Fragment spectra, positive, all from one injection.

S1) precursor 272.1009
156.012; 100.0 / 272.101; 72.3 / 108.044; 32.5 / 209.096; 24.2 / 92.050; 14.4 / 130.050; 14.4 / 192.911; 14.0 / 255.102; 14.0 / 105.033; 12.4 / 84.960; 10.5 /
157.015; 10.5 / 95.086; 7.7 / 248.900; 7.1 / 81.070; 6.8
Low-mass fragments fit 130.050 C5H8NO3+, 108.044 C6H6NO+, 95.086 C7H11+, 92.050 C6H6N+, 81.070 C6H9+. No formula scored well. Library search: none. Retention 2.3 min.

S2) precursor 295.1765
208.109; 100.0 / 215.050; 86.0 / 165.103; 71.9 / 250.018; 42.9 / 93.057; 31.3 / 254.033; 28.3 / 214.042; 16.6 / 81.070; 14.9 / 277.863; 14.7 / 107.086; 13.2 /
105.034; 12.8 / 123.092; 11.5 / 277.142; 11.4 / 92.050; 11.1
Best ion formula, uncertain: C14H23N4O3+. Another ion of the same compound would help confirm this. (p = 0.68). Retention 0.6 min.
Annotated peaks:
- 81.070 = C6H9+
- 92.050 = C6H6N+
- 93.057 = C6H7N+•
- 105.034 = C7H5O+
- 107.086 = C8H11+
- 123.092 = C7H11N2+
- 165.103 = C9H13N2O+
- 208.109 = C10H14N3O2+ (C4H9NO lost)
- 277.142 = C14H19N3O3+•

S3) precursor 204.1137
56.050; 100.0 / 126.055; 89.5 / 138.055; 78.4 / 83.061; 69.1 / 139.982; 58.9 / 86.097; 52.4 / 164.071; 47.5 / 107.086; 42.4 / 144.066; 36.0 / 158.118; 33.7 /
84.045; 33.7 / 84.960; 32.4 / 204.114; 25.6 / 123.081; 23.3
[M+H]+ of C11H13N3O; a weak lead is 4-Aminoantipyrine, Cc1c(N)c(=O)n(-c2ccccc2)n1C or something close to it. Retention 2.3 min.

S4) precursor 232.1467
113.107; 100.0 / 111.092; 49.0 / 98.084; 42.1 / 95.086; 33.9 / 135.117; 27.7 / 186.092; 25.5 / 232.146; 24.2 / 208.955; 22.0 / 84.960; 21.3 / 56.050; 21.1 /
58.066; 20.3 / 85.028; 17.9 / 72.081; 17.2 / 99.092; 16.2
[M+H]+ of C13H17N3O; a weak lead is Aminopyrine, Cc1c(N(C)C)c(=O)n(-c2ccccc2)n1C or something close to it. (p = 0.63). Retention 1.8 min.
Annotated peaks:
- 56.050 = C3H6N+
- 58.066 = C3H8N+
- 72.081 = C4H10N+
- 95.086 = C7H11+
- 99.092 = C5H11N2+
- 111.092 = C6H11N2+
- 113.107 = C6H13N2+
- 135.117 = C10H15+ (C3H3N3O lost)
- 186.092 = C12H12NO+ (CH6N2 lost)
- 232.146 = C13H18N3O+ (precursor)

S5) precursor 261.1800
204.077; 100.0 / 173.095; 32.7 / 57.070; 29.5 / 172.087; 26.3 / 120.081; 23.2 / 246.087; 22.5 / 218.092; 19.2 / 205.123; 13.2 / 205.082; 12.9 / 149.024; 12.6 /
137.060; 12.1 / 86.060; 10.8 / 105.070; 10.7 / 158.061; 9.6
Low-mass fragments fit 86.060 C4H8NO+, 57.070 C4H9+. No formula scored well. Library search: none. Retention 0.5 min.

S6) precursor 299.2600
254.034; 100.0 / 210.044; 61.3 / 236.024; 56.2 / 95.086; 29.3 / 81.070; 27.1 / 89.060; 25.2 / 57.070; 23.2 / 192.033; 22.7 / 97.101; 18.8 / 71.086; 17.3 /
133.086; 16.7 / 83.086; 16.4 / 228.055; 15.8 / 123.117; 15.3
Ion C18H35O3+, likely [M+H]+ of C18H34O3; structure open. Much of the strong signal is not assigned to this ion. Retention 1.6 min.

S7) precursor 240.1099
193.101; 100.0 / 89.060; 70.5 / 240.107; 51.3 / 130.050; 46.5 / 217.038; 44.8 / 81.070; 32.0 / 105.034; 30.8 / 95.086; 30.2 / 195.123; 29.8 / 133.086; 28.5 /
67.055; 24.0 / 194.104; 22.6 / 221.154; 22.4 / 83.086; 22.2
Best ion formula, uncertain: C16H15O2+. The selected precursor is its M+1 isotope peak. (p = 0.67). Retention 1.7 min.

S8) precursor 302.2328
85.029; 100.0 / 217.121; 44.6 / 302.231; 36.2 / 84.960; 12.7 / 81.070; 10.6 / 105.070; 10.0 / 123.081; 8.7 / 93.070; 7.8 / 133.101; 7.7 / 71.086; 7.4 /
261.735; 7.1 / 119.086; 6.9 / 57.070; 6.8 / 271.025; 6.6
Best ion formula, uncertain: C16H32NO4+. (p = 0.86). Retention 1.4 min.
Annotated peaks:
- 57.070 = C4H9+
- 71.086 = C5H11+
- 81.070 = C6H9+
- 85.029 = C4H5O2+
- 93.070 = C7H9+
- 105.070 = C8H9+
- 119.086 = C9H11+
- 123.081 = C8H11O+
- 133.101 = C10H13+
- 302.231 = C16H32NO4+ (precursor)

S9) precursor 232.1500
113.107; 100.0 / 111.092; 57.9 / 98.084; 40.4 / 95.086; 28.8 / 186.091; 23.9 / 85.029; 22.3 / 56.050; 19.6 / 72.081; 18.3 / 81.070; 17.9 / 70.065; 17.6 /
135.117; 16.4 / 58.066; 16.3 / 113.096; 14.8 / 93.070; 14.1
Low-mass fragments fit 113.096 C7H13O+, 111.092 C6H11N2+, 95.086 C7H11+, 81.070 C6H9+, 72.081 C4H10N+, 70.065 C4H8N+, 58.066 C3H8N+, 56.050 C3H6N+. Possible markers: 70.065 (proline immonium). No formula scored well. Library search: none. Retention 2.4 min.

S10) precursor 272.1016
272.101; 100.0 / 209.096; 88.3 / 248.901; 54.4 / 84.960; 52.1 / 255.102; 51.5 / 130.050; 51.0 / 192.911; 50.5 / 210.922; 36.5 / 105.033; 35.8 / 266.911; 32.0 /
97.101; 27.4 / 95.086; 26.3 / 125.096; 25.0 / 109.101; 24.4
Low-mass fragments fit 130.050 C5H8NO3+, 125.096 C8H13O+, 109.101 C8H13+, 97.101 C7H13+, 95.086 C7H11+. No formula scored well. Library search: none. Retention 0.7 min.

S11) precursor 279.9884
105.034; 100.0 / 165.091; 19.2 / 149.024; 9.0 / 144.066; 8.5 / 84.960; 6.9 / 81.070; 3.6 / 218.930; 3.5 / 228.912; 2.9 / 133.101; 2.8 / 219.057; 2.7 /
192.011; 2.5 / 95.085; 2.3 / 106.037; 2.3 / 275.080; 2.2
No formula scored well. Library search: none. Retention 0.8 min.

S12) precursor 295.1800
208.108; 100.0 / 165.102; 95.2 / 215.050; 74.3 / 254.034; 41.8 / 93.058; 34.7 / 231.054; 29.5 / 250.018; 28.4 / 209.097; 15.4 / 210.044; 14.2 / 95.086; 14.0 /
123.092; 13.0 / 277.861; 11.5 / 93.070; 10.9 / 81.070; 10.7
Low-mass fragments fit 165.102 C9H13N2O+, 123.092 C7H11N2+, 95.086 C7H11+, 93.070 C7H9+, 81.070 C6H9+. No formula scored well. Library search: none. Retention 1.9 min.

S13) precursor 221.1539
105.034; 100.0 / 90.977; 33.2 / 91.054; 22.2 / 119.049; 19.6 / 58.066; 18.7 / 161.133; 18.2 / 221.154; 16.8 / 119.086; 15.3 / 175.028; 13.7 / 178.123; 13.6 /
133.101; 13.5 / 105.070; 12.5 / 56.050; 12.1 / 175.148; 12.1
Ion C14H21O2+, likely [M+H]+ of C14H20O2; structure open. (p = 0.74). Retention 1.5 min.
Annotated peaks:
- 91.054 = C7H7+
- 105.034 = C7H5O+
- 105.070 = C8H9+
- 119.049 = C8H7O+
- 119.086 = C9H11+
- 133.101 = C10H13+ (C4H8O2 lost)
- 161.133 = C12H17+ (C2H4O2 lost)
- 175.148 = C13H19+ (CH2O2 lost)
- 221.154 = C14H21O2+ (precursor)

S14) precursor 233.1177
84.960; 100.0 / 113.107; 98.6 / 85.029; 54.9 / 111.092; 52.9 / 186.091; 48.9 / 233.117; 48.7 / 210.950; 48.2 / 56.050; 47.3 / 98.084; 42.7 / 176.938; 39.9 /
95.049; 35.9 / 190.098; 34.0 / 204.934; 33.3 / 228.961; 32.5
Low-mass fragments fit 113.107 C6H13N2+, 111.092 C6H11N2+, 95.049 C6H7O+, 85.029 C4H5O2+, 56.050 C3H6N+. No formula scored well. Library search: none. Retention 0.8 min.

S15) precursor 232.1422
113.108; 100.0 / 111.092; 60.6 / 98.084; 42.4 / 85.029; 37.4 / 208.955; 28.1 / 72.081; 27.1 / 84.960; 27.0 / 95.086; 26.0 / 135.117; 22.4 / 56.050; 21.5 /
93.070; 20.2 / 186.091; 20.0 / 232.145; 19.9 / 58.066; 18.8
[M+H]+ of C13H17N3O; a weak lead is Aminopyrine, Cc1c(N(C)C)c(=O)n(-c2ccccc2)n1C or something close to it. (p = 0.68). Retention 1.5 min.
Chance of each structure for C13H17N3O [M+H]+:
- Aminopyrine, Cc1c(N(C)C)c(=O)n(-c2ccccc2)n1C 0.45
- something else 0.55
Annotated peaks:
- 56.050 = C3H6N+
- 58.066 = C3H8N+
- 72.081 = C4H10N+
- 93.070 = C7H9+
- 95.086 = C7H11+
- 111.092 = C6H11N2+
- 113.108 = C6H13N2+
- 135.117 = C10H15+ (C3H3N3O lost)
- 186.091 = C12H12NO+ (CH6N2 lost)
- 232.145 = C13H18N3O+ (precursor)

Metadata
MS platform: Q Exactive
This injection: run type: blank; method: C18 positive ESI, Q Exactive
Dataset: Amerindians UrbanizationGradient
Keywords: feces, urine, skin, urban
